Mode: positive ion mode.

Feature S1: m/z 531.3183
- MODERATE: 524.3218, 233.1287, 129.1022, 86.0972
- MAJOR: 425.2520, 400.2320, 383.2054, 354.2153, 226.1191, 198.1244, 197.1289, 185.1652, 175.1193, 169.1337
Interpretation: By mass alone: 86.0972 C5H12N+. Often a marker: 86.0972 (leucine or isoleucine immonium); isomers are possible. RT 190 s.

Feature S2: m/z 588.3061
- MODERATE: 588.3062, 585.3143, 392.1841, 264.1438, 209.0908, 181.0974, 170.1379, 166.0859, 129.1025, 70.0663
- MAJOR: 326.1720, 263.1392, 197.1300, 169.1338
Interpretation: Likely CC(C)C(NC(=O)C1CCCN1)C(=O)NC(CCC(=O)O)C(=O)N1CCCC1C(=O)NC(Cc1ccccc1)C(=O)O or a close isomer (C29H41N5O8, [M+H]+). RT 199 s.
Peak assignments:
70.0663: C4H8N+
129.1025: C6H13N2O+
166.0859: C9H12NO2+
169.1338: C9H17N2O+
181.0974: C9H13N2O2+
197.1300: C10H17N2O2+
263.1392: C14H19N2O3+
326.1720: C15H24N3O5+
588.3062: C29H42N5O8+ precursor
Candidates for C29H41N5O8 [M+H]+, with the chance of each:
CC(C)C(NC(=O)C1CCCN1)C(=O)NC(CCC(=O)O)C(=O)N1CCCC1C(=O)NC(Cc1ccccc1)C(=O)O: 79%
none of these: 21%

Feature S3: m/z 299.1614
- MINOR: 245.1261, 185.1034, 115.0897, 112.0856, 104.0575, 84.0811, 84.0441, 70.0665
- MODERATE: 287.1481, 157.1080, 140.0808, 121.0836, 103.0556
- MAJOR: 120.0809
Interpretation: By mass alone: 120.0809 C8H10N+, 103.0556 C8H7+. Often a marker: 120.0809 (phenylalanine immonium); isomers are possible. RT 164 s.

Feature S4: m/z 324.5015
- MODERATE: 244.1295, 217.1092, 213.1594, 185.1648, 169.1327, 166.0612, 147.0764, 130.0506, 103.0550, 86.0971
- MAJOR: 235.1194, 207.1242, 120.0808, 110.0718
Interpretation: By mass alone: 120.0808 C8H10N+, 103.0550 C8H7+, 86.0971 C5H12N+. Often a marker: 120.0808 (phenylalanine immonium); isomers are possible. RT 186 s.

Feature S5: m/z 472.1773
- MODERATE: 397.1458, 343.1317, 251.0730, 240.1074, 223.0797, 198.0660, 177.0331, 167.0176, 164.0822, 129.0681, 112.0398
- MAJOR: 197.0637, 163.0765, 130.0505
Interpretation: Tentatively CC(C)(C)c1cc(O)c(SCC(NC(=O)CCC(N)C(=O)O)C(=O)NCC(=O)O)cc1O or a related isomer (C20H29N3O8S, [M+H]+). Class: Carboxylic acids and derivatives. RT 212 s.
Peak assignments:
112.0398: C5H6NO2+
130.0505: C5H8NO3+
163.0765: C10H11O2+
164.0822: C8H10N3O+
197.0637: C10H13O2S+
223.0797: C12H15O2S+
343.1317: C15H23N2O5S+
397.1458: C18H25N2O6S+
Candidates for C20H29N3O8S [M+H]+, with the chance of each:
CC(C)(C)c1cc(O)c(SCC(NC(=O)CCC(N)C(=O)O)C(=O)NCC(=O)O)cc1O: 12%
none of these: 88%

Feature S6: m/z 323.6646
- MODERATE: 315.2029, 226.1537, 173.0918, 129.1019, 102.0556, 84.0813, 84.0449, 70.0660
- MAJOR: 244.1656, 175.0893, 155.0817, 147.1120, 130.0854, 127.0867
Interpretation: By mass alone: 102.0556 C4H8NO2+, 84.0813 C5H10N+, 84.0449 C4H6NO+, 70.0660 C4H8N+. Often a marker: 84.0813 (lysine or pipecolate immonium), 84.0449 (glutamate or glutamine fragment), 70.0660 (proline immonium); isomers are possible. RT 29 s.

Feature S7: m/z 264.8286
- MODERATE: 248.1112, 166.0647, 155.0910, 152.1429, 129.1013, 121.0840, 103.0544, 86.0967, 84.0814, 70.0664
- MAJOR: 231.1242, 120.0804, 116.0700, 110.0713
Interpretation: No annotation. RT 142 s.

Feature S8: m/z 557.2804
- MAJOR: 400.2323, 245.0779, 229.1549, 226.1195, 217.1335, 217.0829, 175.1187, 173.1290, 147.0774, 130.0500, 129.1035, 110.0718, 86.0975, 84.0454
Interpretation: By mass alone: 130.0500 C5H8NO3+, 129.1035 C6H13N2O+, 86.0975 C5H12N+, 84.0454 C4H6NO+. Often a marker: 86.0975 (leucine or isoleucine immonium), 84.0454 (glutamate or glutamine fragment); isomers are possible. RT 193 s.

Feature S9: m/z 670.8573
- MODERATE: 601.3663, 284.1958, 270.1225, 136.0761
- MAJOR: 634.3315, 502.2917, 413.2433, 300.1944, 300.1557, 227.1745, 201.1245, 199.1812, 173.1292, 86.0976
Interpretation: By mass alone: 86.0976 C5H12N+. Often a marker: 86.0976 (leucine or isoleucine immonium); isomers are possible. RT 228 s.

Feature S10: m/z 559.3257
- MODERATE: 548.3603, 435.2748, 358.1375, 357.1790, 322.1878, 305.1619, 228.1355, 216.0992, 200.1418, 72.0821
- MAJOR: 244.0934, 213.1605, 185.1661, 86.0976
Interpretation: By mass alone: 86.0976 C5H12N+, 72.0821 C4H10N+. Often a marker: 86.0976 (leucine or isoleucine immonium); isomers are possible. RT 231 s.

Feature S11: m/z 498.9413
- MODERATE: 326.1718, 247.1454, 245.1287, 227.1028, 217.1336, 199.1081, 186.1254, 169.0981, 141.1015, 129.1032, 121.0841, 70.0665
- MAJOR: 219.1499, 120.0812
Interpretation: By mass alone: 129.1032 C6H13N2O+, 120.0812 C8H10N+, 70.0665 C4H8N+. Often a marker: 120.0812 (phenylalanine immonium); isomers are possible. RT 230 s.

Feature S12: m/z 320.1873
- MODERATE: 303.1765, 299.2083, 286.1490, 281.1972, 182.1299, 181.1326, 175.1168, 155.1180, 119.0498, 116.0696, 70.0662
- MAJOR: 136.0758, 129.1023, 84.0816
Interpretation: By mass alone: 84.0816 C5H10N+, 70.0662 C4H8N+. Often a marker: 84.0816 (lysine or pipecolate immonium), 70.0662 (proline immonium); isomers are possible. RT 123 s.

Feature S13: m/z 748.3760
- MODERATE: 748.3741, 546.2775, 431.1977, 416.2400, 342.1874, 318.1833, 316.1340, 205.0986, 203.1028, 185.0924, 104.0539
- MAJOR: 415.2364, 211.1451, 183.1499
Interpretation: Tentatively CSCCC(NC(=O)C(NC(=O)C(N)C(C)O)C(C)O)C(=O)N1CCCC1C(=O)NC(CC(C)C)C(=O)NC(Cc1c[nH]c2ccccc12)C(=O)O or a related isomer (C35H53N7O9S, [M+H]+). RT 235 s.
Peak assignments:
104.0539: C4H10NS+
183.1499: C10H19N2O+
185.0924: C8H13N2O3+
203.1028: C8H15N2O4+
205.0986: C11H13N2O2+
211.1451: C11H19N2O2+
748.3741: C35H54N7O9S+ precursor
Candidates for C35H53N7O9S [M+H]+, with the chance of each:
CSCCC(NC(=O)C(NC(=O)C(N)C(C)O)C(C)O)C(=O)N1CCCC1C(=O)NC(CC(C)C)C(=O)NC(Cc1c[nH]c2ccccc12)C(=O)O: 56%
CCC(C)C(NC(=O)C1CCCN1C(=O)C(CCSC)NC(=O)C(NC(=O)C(N)C(C)O)C(C)O)C(=O)NC(Cc1c[nH]c2ccccc12)C(=O)O (in silico): 5%
none of these: 39%

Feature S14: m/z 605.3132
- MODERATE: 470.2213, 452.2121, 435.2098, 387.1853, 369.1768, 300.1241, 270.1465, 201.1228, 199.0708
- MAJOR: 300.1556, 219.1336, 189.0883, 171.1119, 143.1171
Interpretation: Ion C25H45N6O11+, likely [M+H]+ of C25H44N6O11; structure open. RT 100 s.
Peak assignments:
199.0708: C8H11N2O4+
201.1228: C9H17N2O3+
219.1336: C9H19N2O4+
270.1465: C12H20N3O4+
300.1556: C13H22N3O5+
435.2098: C17H31N4O9+
452.2121: C19H34NO11+

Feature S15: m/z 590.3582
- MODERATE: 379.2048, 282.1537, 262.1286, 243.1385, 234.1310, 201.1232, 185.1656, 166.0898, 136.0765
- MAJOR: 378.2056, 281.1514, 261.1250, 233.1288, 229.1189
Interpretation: Ion C30H48N5O7+, likely [M+H]+ of C30H47N5O7; structure open. Class: Polypeptides. RT 212 s.
Peak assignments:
136.0765: C8H10NO+
185.1656: C10H21N2O+
201.1232: C9H17N2O3+
229.1189: C10H17N2O4+
233.1288: C13H17N2O2+
243.1385: C16H19O2+
261.1250: C14H17N2O3+
281.1514: C14H21N2O4+
378.2056: C19H28N3O5+

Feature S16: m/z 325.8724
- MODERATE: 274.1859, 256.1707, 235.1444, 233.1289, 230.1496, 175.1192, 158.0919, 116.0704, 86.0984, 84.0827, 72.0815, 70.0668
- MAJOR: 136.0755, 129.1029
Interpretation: By mass alone: 116.0704 C5H10NO2+, 72.0815 C4H10N+. RT 175 s.

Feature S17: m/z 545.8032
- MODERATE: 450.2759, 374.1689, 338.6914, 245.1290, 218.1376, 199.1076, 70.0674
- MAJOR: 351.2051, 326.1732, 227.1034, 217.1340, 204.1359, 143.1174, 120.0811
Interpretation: By mass alone: 120.0811 C8H10N+. Often a marker: 120.0811 (phenylalanine immonium); isomers are possible. RT 224 s.

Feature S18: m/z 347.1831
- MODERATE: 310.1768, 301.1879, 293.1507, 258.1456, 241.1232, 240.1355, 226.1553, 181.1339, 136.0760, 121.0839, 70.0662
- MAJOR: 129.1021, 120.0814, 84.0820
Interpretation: By mass alone: 120.0814 C8H10N+, 84.0820 C5H10N+, 70.0662 C4H8N+. Often a marker: 120.0814 (phenylalanine immonium), 84.0820 (lysine or pipecolate immonium); isomers are possible. Tentative formulas, best first: C15H27N2O7+ 0.31. RT 185 s.

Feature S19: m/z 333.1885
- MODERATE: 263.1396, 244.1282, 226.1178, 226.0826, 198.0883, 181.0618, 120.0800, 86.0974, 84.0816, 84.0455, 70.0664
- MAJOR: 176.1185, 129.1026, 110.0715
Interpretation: By mass alone: 86.0974 C5H12N+, 84.0816 C5H10N+, 84.0455 C4H6NO+, 70.0664 C4H8N+. Often a marker: 86.0974 (leucine or isoleucine immonium), 84.0816 (lysine or pipecolate immonium), 84.0455 (glutamate or glutamine fragment); isomers are possible. RT 184 s.

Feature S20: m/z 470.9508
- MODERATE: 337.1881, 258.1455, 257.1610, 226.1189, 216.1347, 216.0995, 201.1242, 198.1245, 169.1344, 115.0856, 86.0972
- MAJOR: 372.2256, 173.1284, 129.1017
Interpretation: By mass alone: 86.0972 C5H12N+. Often a marker: 86.0972 (leucine or isoleucine immonium); isomers are possible. RT 179 s.

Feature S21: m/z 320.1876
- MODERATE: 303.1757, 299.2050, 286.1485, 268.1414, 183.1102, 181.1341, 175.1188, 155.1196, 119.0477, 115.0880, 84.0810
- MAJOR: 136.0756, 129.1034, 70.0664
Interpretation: By mass alone: 129.1034 C6H13N2O+, 115.0880 C5H11N2O+, 84.0810 C5H10N+, 70.0664 C4H8N+. Often a marker: 70.0664 (proline immonium); isomers are possible. RT 122 s.

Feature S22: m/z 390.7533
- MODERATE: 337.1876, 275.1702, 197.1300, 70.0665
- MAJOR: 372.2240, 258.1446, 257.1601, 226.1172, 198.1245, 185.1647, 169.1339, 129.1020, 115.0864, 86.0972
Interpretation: By mass alone: 115.0864 C5H11N2O+, 86.0972 C5H12N+, 70.0665 C4H8N+. Often a marker: 86.0972 (leucine or isoleucine immonium), 70.0665 (proline immonium); isomers are possible. RT 167 s.

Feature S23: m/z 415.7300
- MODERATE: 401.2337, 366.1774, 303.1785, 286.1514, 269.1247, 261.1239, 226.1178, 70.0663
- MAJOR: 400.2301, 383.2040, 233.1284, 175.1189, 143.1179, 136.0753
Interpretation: By mass alone: 70.0663 C4H8N+. Often a marker: 70.0663 (proline immonium); isomers are possible. RT 150 s.

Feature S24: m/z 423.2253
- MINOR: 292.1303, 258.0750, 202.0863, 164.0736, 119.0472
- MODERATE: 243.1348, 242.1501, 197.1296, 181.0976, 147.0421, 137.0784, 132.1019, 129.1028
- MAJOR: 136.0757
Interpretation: Tentatively Tyr-Gln-Leu, CC(C)CC(NC(=O)C(CCC(N)=O)NC(=O)C(N)Cc1ccc(O)cc1)C(=O)O or a related isomer (C20H30N4O6, [M+H]+). RT 174 s.
Peak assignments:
129.1028: C6H13N2O+
132.1019: C6H14NO2+
136.0757: C8H10NO+
181.0976: C9H13N2O2+
197.1296: C10H17N2O2+
202.0863: C12H12NO2+
242.1501: C11H20N3O3+
243.1348: C11H19N2O4+
Candidates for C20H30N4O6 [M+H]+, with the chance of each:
Tyr-Gln-Leu, CC(C)CC(NC(=O)C(CCC(N)=O)NC(=O)C(N)Cc1ccc(O)cc1)C(=O)O: 34%
Tyr-Gln-Ile, CCC(C)C(NC(=O)C(CCC(N)=O)NC(=O)C(N)Cc1ccc(O)cc1)C(=O)O: 11%
none of these: 55%

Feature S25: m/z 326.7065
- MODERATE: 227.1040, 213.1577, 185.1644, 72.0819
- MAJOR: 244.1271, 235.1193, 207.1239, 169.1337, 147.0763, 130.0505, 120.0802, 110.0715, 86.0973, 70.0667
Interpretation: By mass alone: 86.0973 C5H12N+, 72.0819 C4H10N+. Often a marker: 86.0973 (leucine or isoleucine immonium); isomers are possible. RT 189 s.

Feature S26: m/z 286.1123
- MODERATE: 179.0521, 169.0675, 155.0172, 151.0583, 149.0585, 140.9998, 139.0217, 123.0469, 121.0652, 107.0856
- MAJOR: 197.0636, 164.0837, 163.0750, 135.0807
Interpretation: Tentative formulas, best first: C13H20NO4S+ 0.82. If right, neutral C13H19NO4S, [M+H]+. Assuming C13H20NO4S+: assigned ions: 197.0636 C10H13O2S+, 179.0521 C10H11OS+, 169.0675 C9H13OS+, 163.0750 C10H11O2+, 155.0172 C7H7O2S+, 151.0583 C9H11S+, 140.9998 C6H5O2S+, 139.0217 C7H7OS+, 135.0807 C9H11O+, 123.0469 C4H11O2S+, 121.0652 C8H9O+, 107.0856 C8H11+. RT 205 s.

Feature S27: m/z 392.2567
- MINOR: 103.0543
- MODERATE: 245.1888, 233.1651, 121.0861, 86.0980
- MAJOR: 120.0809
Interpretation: Tentatively Phe-Leu-Ile, CCC(C)C(NC(=O)C(CC(C)C)NC(=O)C(N)Cc1ccccc1)C(=O)O or a related isomer (C21H33N3O4, [M+H]+). RT 231 s.
Peak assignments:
103.0543: C8H7+
120.0809: C8H10N+
233.1651: C14H21N2O+

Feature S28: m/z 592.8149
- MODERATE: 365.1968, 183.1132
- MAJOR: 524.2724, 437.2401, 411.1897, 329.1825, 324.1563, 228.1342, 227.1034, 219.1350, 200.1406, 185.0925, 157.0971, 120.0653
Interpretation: By mass alone: 120.0653 C4H10NO3+. RT 191 s.

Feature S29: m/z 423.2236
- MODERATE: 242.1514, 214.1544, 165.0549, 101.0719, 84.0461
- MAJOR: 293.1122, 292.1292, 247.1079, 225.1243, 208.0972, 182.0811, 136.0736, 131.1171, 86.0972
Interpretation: Tentatively Leu-Gln-Tyr, CC(C)CC(N)C(=O)NC(CCC(N)=O)C(=O)NC(Cc1ccc(O)cc1)C(=O)O or a related isomer (C20H30N4O6, [M+H]+). Class: Polypeptides. RT 153 s.
Peak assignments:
86.0972: C5H12N+
101.0719: C4H9N2O+
131.1171: C6H15N2O+
165.0549: C9H9O3+
182.0811: C9H12NO3+
208.0972: C11H14NO3+
214.1544: C10H20N3O2+
225.1243: C11H17N2O3+
242.1514: C11H20N3O3+
247.1079: C13H15N2O3+
292.1292: C14H18N3O4+
293.1122: C14H17N2O5+
Candidates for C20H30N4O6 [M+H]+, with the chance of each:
Leu-Gln-Tyr, CC(C)CC(N)C(=O)NC(CCC(N)=O)C(=O)NC(Cc1ccc(O)cc1)C(=O)O: 41%
Ile-Gln-Tyr, CCC(C)C(N)C(=O)NC(CCC(N)=O)C(=O)NC(Cc1ccc(O)cc1)C(=O)O: 16%
none of these: 43%

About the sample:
Organism or sample type: Mus musculus
MS platform: impact
Preparation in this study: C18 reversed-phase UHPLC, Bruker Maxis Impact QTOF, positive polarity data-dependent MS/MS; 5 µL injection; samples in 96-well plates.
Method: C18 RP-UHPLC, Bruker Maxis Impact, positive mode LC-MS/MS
Tags: GNPS, Metabolomics, mus musculus
MassIVE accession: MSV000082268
